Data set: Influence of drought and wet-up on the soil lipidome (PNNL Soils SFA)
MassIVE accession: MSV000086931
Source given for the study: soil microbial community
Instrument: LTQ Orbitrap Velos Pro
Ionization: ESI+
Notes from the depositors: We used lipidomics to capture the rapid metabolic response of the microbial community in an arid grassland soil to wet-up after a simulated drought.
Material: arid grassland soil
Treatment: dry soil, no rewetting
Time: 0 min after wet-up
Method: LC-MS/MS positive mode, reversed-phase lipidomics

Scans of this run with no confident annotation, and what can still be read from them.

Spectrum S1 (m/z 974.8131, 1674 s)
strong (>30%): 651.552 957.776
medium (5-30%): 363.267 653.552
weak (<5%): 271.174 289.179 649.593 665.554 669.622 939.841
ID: Tentative composition C63H108NO6+.

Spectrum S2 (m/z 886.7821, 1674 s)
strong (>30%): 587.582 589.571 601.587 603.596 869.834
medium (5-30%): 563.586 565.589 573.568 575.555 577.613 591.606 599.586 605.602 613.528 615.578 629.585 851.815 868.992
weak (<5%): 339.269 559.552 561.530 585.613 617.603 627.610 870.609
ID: Tentative composition C56H104NO6+.

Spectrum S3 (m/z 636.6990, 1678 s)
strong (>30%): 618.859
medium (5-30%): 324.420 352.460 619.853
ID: Reads as inorganic or metal-containing ion. This scan alone may not settle the call.

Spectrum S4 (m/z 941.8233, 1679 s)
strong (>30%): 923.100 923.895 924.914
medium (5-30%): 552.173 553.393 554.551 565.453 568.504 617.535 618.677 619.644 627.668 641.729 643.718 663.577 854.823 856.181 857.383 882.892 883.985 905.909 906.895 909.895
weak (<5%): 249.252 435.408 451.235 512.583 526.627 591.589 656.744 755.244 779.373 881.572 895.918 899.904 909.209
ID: Tentative composition C59H109N2O6+. This ion alone may not settle the call.

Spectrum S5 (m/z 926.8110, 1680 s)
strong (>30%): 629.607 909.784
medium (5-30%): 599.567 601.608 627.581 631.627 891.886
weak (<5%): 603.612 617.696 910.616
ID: Mass differences fit NH3 to 909.784. Tentative composition C59H108NO6+.

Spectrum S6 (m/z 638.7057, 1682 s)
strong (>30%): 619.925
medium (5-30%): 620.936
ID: Reads as inorganic or metal-containing ion. This scan alone may not settle the call.

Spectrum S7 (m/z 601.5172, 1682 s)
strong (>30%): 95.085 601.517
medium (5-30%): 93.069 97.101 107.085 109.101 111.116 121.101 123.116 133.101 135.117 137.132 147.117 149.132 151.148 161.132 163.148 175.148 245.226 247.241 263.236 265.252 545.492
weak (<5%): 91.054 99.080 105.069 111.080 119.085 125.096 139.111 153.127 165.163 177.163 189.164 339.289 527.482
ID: Tentative composition C39H69O4+.

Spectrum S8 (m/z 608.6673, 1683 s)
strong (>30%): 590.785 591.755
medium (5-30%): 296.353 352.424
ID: Reads as inorganic or metal-containing ion. This scan alone may not settle the call.

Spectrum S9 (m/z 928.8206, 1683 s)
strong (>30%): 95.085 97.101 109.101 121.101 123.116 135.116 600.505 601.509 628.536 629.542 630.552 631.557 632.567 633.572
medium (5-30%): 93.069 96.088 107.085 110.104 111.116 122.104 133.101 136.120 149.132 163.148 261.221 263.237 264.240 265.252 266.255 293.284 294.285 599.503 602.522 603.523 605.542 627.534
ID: Composition C59H108NO6+; not identified further. What was isolated is the M+2 isotope of that ion.

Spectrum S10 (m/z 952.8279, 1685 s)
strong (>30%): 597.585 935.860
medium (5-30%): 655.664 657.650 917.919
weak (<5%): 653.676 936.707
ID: Tentative composition C61H110NO6+. Much of the strong signal is not assigned to this ion.

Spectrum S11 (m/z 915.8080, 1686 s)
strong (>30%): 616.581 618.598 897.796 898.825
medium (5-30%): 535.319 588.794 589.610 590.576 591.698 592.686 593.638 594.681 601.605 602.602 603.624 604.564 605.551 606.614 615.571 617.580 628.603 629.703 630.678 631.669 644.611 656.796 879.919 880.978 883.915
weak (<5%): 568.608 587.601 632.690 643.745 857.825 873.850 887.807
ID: Mass differences fit H2O to 897.796. Tentative composition C57H107N2O6+. This ion alone may not settle the call.

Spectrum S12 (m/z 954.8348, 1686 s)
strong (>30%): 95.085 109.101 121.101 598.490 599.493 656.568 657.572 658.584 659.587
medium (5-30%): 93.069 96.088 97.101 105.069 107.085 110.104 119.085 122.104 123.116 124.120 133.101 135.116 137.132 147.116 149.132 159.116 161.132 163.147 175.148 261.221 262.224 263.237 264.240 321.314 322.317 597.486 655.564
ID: Tentative composition C61H110NO6+. What was isolated is the M+2 isotope of that ion.

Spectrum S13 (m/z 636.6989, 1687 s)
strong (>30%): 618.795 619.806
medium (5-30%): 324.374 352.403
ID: Reads as inorganic or metal-containing ion.

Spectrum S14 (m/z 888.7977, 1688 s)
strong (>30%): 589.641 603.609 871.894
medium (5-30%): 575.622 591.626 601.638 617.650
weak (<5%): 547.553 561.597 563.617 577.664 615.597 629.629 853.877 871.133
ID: Composition C56H106NO6+; not identified further. This scan alone may not settle the call.

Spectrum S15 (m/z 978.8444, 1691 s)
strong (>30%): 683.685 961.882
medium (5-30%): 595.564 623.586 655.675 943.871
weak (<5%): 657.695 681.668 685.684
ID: Composition C63H112NO6+; not identified further. Much of the strong signal is not assigned to this ion.
